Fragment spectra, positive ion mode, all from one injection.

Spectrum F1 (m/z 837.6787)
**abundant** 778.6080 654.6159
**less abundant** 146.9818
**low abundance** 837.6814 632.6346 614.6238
Probably SM 42:1;O2, C47H95N2O6P, as [M+Na]+. Retention time: 24.3 min.
Peaks: 837.6814: C47H95N2NaO6P+ precursor; 778.6080: C44H86NNaO6P+ loss of C3H9N; 146.9818: C2H5NaO4P+

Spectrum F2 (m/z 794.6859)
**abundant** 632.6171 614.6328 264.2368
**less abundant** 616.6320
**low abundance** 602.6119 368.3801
Composition C48H92NO7+; not identified further. This scan alone may not settle the call. Retention time: 24.4 min.

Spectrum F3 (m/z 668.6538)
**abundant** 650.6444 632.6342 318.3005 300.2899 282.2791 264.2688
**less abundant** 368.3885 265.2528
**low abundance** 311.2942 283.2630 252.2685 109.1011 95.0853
Probably Cer 42:0;O3, C42H85NO4, as [M+H]+. Retention time: 24.8 min.
Peaks: 650.6444: C42H84NO3+ loss of H2O; 632.6342: C42H82NO2+ loss of 2 H2O; 368.3885: C24H50NO+; 318.3005: C18H40NO3+; 300.2899: C18H38NO2+; 283.2630: C18H35O2+; 282.2791: C18H36NO+; 265.2528: C18H33O+; 264.2688: C18H34N+; 252.2685: C17H34N+

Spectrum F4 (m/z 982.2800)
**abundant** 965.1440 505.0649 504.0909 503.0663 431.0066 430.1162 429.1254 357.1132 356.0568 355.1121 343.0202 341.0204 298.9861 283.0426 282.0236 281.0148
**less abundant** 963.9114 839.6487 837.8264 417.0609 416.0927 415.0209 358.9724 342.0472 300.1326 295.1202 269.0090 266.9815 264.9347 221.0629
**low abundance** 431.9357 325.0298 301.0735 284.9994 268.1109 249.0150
Best ion formula, uncertain: C43H52NO25+. This scan alone may not settle the call. Retention time: 24.7 min.
Peaks: 504.0909: C26H18NO10+; 503.0663: C19H19O16+; 431.9357: C5H6NO22+; 417.0609: C23H13O8+; 416.0927: C27H14NO4+; 415.0209: C8H15O19+; 358.9724: C8H7O16+; 357.1132: C23H17O4+; 356.0568: C11H16O13+•; 355.1121: C27H15O+; 341.0204: C6H13O16+; 282.0236: C11H8NO8+; 281.0148: C8H9O11+; 268.1109: C20H14N+

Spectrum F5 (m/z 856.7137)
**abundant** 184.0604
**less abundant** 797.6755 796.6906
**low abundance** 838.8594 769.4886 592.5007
Tentatively the lipid PC O-42:2 (C50H98NO7P, [M+H]+). This scan alone may not settle the call. Retention time: 24.9 min.
Peaks: 797.6755: C48H94O6P+ loss of C2H5NO; 796.6906: C48H95NO5P+ loss of C2H4O2; 184.0604: C8H10NO4+

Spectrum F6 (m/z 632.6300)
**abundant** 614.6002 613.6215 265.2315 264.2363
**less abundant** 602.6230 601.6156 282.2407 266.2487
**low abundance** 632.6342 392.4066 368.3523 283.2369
Composition C42H82NO2+; not identified further. This scan alone may not settle the call. Retention time: 24.5 min.

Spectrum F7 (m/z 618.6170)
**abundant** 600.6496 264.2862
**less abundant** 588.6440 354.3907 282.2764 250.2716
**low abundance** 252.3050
Composition C41H80NO2+; not identified further. This scan alone may not settle the call. Much of the strong signal is not assigned to this ion. Retention time: 24.9 min.

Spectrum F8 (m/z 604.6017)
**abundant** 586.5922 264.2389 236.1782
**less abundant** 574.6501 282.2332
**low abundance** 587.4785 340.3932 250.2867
Best ion formula, uncertain: C40H78NO2+. Retention time: 24.6 min.

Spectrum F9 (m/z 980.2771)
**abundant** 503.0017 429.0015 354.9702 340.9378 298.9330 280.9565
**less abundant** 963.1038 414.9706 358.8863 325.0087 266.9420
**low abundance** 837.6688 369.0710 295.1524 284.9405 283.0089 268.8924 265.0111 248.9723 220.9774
Likely formula C45H51NO22 ([M+Na]+, ion C45H51NNaO22+). This scan alone may not settle the call. Retention time: 24.7 min.

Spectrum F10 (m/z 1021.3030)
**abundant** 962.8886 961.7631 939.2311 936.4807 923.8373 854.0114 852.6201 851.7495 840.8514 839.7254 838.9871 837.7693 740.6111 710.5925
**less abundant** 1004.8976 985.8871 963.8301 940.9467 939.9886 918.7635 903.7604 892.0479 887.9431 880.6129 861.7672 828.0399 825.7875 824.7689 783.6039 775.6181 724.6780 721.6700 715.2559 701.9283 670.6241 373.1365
Best ion formula, uncertain: C47H54N2NaO22+. This ion alone may not settle the call. Much of the strong signal is not assigned to this ion. Retention time: 24.6 min.

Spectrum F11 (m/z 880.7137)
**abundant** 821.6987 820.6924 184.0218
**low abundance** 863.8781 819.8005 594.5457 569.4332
Best ion formula, uncertain: C52H99NO7P+. This scan alone may not settle the call. Retention time: 24.9 min.

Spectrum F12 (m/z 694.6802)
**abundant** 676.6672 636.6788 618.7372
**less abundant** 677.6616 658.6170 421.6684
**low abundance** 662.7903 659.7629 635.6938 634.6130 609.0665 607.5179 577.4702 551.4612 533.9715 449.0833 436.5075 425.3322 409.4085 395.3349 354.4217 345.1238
Likely inorganic or metal-containing ion. Retention time: 24.9 min.

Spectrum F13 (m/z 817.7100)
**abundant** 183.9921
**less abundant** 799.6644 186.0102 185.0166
Best ion formula, uncertain: C47H98N2O6P+. This scan alone may not settle the call. Retention time: 24.5 min.

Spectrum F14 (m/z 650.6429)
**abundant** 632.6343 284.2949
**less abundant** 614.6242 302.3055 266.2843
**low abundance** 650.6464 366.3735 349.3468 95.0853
Tentatively the lipid Cer 42:1;O2 (C42H83NO3, [M+H]+). Retention time: 24.7 min.
Peaks: 650.6464: C42H84NO3+ precursor; 632.6343: C42H82NO2+ loss of H2O; 614.6242: C42H80NO+ loss of 2 H2O; 302.3055: C18H40NO2+; 284.2949: C18H38NO+; 266.2843: C18H36N+

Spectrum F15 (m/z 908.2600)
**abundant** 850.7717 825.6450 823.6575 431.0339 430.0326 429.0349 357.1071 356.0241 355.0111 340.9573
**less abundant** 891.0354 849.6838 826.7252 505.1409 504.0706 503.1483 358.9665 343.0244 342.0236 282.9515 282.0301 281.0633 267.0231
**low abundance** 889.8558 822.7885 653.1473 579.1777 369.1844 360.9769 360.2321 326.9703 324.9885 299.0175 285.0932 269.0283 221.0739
Likely siloxane background ion. This scan alone may not settle the call. Retention time: 24.2 min.

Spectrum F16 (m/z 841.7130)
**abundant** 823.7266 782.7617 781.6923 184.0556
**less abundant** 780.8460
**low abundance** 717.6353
Best ion formula, uncertain: C49H98N2O6P+. This scan alone may not settle the call. Much of the strong signal is not assigned to this ion. Retention time: 24.4 min.

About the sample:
Sample origin: Homo sapiens
Instrument: LTQ Velos ETD
Study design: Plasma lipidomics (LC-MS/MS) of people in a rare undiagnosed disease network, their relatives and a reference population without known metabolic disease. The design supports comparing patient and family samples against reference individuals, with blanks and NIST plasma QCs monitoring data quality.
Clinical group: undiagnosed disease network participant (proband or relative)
Material: blood plasma
Method: LC-MS/MS lipidomics positive mode
Study: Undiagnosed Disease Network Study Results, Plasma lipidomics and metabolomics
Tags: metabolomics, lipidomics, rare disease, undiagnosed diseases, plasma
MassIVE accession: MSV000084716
